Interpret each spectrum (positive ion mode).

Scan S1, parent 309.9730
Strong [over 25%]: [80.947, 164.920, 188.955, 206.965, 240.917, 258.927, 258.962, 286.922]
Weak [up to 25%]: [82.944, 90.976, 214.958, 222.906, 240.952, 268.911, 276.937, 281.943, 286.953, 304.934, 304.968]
Likely inorganic or metal-containing ion. Estimated probability 0.80. tR 0.6 min.

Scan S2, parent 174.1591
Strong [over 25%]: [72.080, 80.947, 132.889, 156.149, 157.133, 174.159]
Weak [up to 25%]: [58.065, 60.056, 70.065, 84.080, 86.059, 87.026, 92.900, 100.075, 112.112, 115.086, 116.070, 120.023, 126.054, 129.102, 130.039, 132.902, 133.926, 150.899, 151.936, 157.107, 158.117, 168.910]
Best ion formula, uncertain: C8H20N3O+. Estimated probability 0.56. tR 0.6 min.
Fragment ions: 58.065 C3H8N+ | 70.065 C4H8N+ | 72.080 C4H10N+ | 84.080 C5H10N+ (C3H10N2O lost) | 86.059 C4H8NO+ (C4H12N2 lost) | 100.075 C5H10NO+ (C3H10N2 lost) | 112.112 C7H14N+ (CH6N2O lost) | 115.086 C5H11N2O+ (C3H9N lost) | 129.102 C6H13N2O+ (C2H7N lost) | 156.149 C8H18N3+ (H2O lost) | 157.133 C8H17N2O+ (NH3 lost) | 174.159 precursor

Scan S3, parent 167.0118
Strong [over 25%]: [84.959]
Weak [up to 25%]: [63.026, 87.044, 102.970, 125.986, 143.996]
Likely inorganic or metal-containing ion. Estimated probability 0.80. tR 0.6 min.

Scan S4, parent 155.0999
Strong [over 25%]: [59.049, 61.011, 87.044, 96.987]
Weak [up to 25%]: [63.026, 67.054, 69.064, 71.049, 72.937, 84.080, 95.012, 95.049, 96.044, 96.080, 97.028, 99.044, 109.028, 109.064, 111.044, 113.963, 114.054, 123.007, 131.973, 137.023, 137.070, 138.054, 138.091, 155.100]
No annotation. tR 0.7 min.

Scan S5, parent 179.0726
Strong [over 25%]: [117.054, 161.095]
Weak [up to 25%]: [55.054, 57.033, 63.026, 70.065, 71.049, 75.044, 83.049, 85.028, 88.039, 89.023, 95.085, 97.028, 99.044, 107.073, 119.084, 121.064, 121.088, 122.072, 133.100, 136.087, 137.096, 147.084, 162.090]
Likely formula C7H15O3S ([M]+, ion C7H15O3S+). Estimated probability 0.85. tR 0.7 min.
Fragment ions: 55.054 C4H7+ | 57.033 C3H5O+ | 63.026 C2H7S+ | 71.049 C4H7O+ | 75.044 C3H7O2+ | 83.049 C5H7O+ (C2H8O2S lost) | 85.028 C4H5O2+ (C3H10OS lost) | 89.023 C3H5O3+ (C4H10S lost) | 95.085 C7H11+ (H4O3S lost) | 97.028 C5H5O2+ (C2H10OS lost) | 99.044 C5H7O2+ (C2H8OS lost) | 117.054 C5H9O3+ (C2H6S lost)
Candidates for C7H15O3S [M]+, with the chance of each: 10% (4-carboxy-3-hydroxybutyl)-dimethylsulfanium, C[S+](C)CCC(O)CC(=O)O | 7% COC(=O)C(O)CC[S+](C)C (in silico) | 4% COC(=O)CC(O)C[S+](C)C (in silico) | 79% other

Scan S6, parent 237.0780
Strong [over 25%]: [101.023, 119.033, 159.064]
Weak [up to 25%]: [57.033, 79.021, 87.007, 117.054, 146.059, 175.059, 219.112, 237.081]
Candidate ion formulas, none certain: C9H17O5S+, score 0.72. Top candidate: [M+H]+ of C9H16O5S. Under C9H17O5S+: peaks explained: 175.059 C7H11O5+, 159.064 C7H11O4+, 119.033 C4H7O4+, 117.054 C5H9O3+, 101.023 C4H5O3+, 87.007 C3H3O3+, 79.021 C2H7OS+, 57.033 C3H5O+. tR 0.7 min.

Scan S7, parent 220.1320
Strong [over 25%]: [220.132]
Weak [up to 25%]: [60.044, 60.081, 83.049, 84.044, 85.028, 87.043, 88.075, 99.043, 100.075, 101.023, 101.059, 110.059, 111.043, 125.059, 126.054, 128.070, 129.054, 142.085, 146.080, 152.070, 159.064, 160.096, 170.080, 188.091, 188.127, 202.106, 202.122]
Best ion formula, uncertain: C13H18NO2+. Estimated probability 0.90. tR 0.7 min.
Fragment ions: 60.044 C2H6NO+ | 60.081 C3H10N+ | 83.049 C5H7O+ | 84.044 C4H6NO+ | 85.028 C4H5O2+ | 87.043 C4H7O2+ | 88.075 C4H10NO+ | 99.043 C5H7O2+ | 100.075 C5H10NO+ | 101.059 C5H9O2+ | 110.059 C6H8NO+ | 111.043 C6H7O2+ | 125.059 C7H9O2+ (C6H9N lost) | 126.054 C6H8NO2+ (C7H10 lost) | 128.070 C6H10NO2+ (C7H8 lost) | 142.085 C7H12NO2+ (C6H6 lost) | 152.070 C8H10NO2+ (C5H8 lost) | 202.122 C13H16NO+ (H2O lost) | 220.132 precursor

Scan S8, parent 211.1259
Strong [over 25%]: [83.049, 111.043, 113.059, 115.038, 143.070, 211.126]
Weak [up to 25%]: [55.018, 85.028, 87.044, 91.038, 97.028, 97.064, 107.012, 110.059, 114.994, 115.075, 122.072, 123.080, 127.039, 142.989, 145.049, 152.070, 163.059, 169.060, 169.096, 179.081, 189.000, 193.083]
No confident match or formula. tR 0.7 min.

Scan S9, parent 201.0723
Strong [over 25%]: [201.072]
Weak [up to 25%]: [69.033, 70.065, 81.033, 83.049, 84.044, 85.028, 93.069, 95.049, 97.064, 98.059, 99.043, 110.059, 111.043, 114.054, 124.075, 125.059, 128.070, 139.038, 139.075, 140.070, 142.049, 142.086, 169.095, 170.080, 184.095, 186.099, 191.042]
Small ions: 142.049 C6H8NO3+, 128.070 C6H10NO2+, 124.075 C7H10NO+, 110.059 C6H8NO+, 98.059 C5H8NO+, 84.044 C4H6NO+. tR 0.7 min.

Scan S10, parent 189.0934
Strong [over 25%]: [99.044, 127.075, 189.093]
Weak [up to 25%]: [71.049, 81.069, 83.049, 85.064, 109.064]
Best ion formula, uncertain: C9H17O2S+. Estimated probability 0.75. tR 0.9 min.
Fragment ions: 71.049 C4H7O+ | 81.069 C6H9+ | 83.049 C5H7O+ | 85.064 C5H9O+ | 99.044 C5H7O2+ (C4H10S lost) | 109.064 C7H9O+ (C2H8OS lost) | 127.075 C7H11O2+ (C2H6S lost) | 189.093 precursor

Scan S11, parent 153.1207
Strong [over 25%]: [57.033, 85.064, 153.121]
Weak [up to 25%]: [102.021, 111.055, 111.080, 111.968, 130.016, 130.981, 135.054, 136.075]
Unassigned. tR 0.9 min.

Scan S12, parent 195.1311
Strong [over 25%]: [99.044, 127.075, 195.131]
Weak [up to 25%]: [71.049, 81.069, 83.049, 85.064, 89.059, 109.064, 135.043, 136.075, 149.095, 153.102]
No annotation. tR 0.9 min.

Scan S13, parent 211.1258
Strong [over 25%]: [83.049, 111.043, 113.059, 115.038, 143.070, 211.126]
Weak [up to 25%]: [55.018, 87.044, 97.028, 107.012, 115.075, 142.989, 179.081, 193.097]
No confident match or formula. tR 1.1 min.

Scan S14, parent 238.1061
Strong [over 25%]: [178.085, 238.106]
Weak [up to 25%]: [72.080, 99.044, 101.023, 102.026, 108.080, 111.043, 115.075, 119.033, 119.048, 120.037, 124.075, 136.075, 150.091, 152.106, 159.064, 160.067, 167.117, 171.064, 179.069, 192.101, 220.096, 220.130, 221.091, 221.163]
Likely formula C12H15NO4 ([M+H]+, ion C12H16NO4+). Estimated probability 0.86. tR 1.2 min.
Fragment ions: 72.080 C4H10N+ | 99.044 C5H7O2+ | 101.023 C4H5O3+ | 108.080 C7H10N+ | 111.043 C6H7O2+ | 115.075 C6H11O2+ | 119.033 C4H7O4+ | 119.048 C8H7O+ | 124.075 C7H10NO+ | 136.075 C8H10NO+ | 150.091 C9H12NO+ (C3H4O3 lost) | 152.106 C9H14NO+ (C3H2O3 lost) | 159.064 C7H11O4+ (C5H5N lost) | 171.064 C8H11O4+ (C4H5N lost) | 178.085 C10H12NO2+ (C2H4O2 lost) | 179.069 C10H11O3+ (C2H5NO lost) | 192.101 C11H14NO2+ (CH2O2 lost) | 220.096 C12H14NO3+ (H2O lost) | 238.106 precursor

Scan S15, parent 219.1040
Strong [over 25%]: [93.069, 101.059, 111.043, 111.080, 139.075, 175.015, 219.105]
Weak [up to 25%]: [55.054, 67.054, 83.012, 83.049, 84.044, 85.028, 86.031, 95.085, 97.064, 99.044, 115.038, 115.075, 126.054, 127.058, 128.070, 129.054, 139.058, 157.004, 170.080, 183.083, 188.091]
Best ion formula, uncertain: C10H19O3S+. This scan alone may not settle the call. Estimated probability 0.86. tR 1.2 min.
Fragment ions: 55.054 C4H7+ | 67.054 C5H7+ | 83.012 C4H3O2+ | 83.049 C5H7O+ | 85.028 C4H5O2+ | 93.069 C7H9+ | 95.085 C7H11+ | 97.064 C6H9O+ | 99.044 C5H7O2+ | 101.059 C5H9O2+ | 111.043 C6H7O2+ | 111.080 C7H11O+ | 115.038 C5H7O3+ | 115.075 C6H11O2+ | 127.058 C7H11S+ (C3H8O3 lost) | 129.054 C6H9O3+ (C4H10S lost) | 139.075 C8H11O2+ (C2H8OS lost) | 183.083 C10H15OS+ (2 H2O lost) | 219.105 precursor

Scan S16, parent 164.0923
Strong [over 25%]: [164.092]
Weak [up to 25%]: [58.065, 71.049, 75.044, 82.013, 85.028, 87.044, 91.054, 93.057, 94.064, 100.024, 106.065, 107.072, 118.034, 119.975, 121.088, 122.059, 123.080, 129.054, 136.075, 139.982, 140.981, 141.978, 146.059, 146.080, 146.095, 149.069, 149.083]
Best ion formula, uncertain: C7H10N5+. This spectrum alone may not be enough to confirm it. tR 1.2 min.

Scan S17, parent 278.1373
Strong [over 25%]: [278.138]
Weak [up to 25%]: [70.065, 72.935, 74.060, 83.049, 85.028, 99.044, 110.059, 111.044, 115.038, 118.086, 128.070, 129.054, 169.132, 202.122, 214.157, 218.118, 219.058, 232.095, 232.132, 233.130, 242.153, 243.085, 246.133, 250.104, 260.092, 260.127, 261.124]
Likely formula C15H19NO4 ([M+H]+, ion C15H20NO4+). Estimated probability 0.71. tR 1.3 min.
Fragment ions: 70.065 C4H8N+ | 74.060 C3H8NO+ | 83.049 C5H7O+ | 85.028 C4H5O2+ | 99.044 C5H7O2+ | 110.059 C6H8NO+ | 111.044 C6H7O2+ | 115.038 C5H7O3+ | 118.086 C5H12NO2+ | 128.070 C6H10NO2+ | 129.054 C6H9O3+ | 202.122 C13H16NO+ (C2H4O3 lost) | 232.132 C14H18NO2+ (CH2O2 lost) | 260.127 C15H18NO3+ (H2O lost) | 278.138 precursor

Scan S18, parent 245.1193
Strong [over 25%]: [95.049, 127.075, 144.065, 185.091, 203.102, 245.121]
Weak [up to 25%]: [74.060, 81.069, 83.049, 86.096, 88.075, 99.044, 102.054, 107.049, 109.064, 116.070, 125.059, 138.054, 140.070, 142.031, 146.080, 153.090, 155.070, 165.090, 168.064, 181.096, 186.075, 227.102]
Small ions: 153.090 C9H13O2+, 127.075 C7H11O2+, 125.059 C7H9O2+, 109.064 C7H9O+, 99.044 C5H7O2+, 95.049 C6H7O+. tR 1.5 min.

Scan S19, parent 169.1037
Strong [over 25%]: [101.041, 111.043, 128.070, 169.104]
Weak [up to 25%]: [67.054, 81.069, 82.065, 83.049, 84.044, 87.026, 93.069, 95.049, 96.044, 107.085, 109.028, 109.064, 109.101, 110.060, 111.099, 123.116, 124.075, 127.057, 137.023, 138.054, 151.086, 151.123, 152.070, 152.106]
Best ion formula, uncertain: C10H17S+. This spectrum alone may not be enough to confirm it. Estimated probability 0.84. tR 1.5 min.
Fragment ions: 67.054 C5H7+ | 81.069 C6H9+ (C4H8S lost) | 87.026 C4H7S+ (C6H10 lost) | 93.069 C7H9+ (C3H8S lost) | 101.041 C5H9S+ (C5H8 lost) | 107.085 C8H11+ (C2H6S lost) | 109.101 C8H13+ (C2H4S lost) | 123.116 C9H15+ (CH2S lost) | 127.057 C7H11S+ (C3H6 lost) | 169.104 precursor

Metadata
Source given for the study: environmental samples
Method: laboratory 30
Extract: PPL solid-phase extraction
Material: algae extract 45% in marine DOM
Study: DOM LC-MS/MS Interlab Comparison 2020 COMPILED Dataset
